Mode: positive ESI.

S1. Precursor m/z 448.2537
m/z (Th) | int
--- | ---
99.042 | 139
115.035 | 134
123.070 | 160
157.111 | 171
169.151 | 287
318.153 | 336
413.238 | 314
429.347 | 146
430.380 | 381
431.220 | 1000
Best ion formula, uncertain: C21H38NO9+. This scan alone may not settle the call. Some main peaks are unassigned, so the spectrum may be mixed. Observed at 3.4 min.

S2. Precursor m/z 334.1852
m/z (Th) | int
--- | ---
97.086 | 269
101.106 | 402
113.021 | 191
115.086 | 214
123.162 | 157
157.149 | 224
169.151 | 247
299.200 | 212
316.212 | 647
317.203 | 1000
Composition C15H28NO7+; not identified further. This scan alone may not settle the call. Some main peaks are unassigned, so the spectrum may be mixed. Observed at 3.4 min.

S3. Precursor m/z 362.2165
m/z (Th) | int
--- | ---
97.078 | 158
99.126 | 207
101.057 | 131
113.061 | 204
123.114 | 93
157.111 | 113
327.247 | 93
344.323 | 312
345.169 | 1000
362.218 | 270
Composition C17H32NO7+; not identified further. This scan alone may not settle the call. Some main peaks are unassigned, so the spectrum may be mixed. Observed at 3.4 min.

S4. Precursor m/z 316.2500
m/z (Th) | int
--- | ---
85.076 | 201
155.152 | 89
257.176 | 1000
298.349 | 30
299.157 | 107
Losses from the precursor: C3H9N to 257.176. Low-mass fragments fit 85.076 C4H9N2+. No formula scored well. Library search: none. Observed at 3.4 min.

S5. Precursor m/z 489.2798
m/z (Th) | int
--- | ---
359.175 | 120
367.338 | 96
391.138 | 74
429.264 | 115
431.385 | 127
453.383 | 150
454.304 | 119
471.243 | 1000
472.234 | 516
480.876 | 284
Best ion formula, uncertain: C26H42NaO7+. This scan alone may not settle the call. Some main peaks are unassigned, so the spectrum may be mixed. Observed at 3.5 min.

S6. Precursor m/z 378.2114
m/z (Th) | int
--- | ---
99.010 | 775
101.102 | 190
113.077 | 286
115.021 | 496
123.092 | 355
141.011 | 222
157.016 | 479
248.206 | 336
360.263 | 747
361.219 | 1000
Low-mass fragments fit 123.092 C7H11N2+. No formula scored well. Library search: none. Observed at 3.5 min.

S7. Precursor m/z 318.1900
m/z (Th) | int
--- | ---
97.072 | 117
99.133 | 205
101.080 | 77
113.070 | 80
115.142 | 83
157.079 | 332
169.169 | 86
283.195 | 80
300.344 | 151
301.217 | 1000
Composition C15H28NO6+; not identified further. This scan alone may not settle the call. Some main peaks are unassigned, so the spectrum may be mixed. Observed at 3.6 min.

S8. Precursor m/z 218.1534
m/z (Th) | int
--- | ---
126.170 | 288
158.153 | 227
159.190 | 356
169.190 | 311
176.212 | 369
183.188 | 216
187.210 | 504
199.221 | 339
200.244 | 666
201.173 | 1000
Best ion formula, uncertain: C14H20NO+. Some main peaks are unassigned, so the spectrum may be mixed. Observed at 3.6 min.

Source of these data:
Organism: Homo sapiens
Acquired on: LTQ Velos ETD
This injection: material: blood plasma; clinical group: reference population, no known metabolic disease; method: LC-MS/MS lipidomics positive mode
Data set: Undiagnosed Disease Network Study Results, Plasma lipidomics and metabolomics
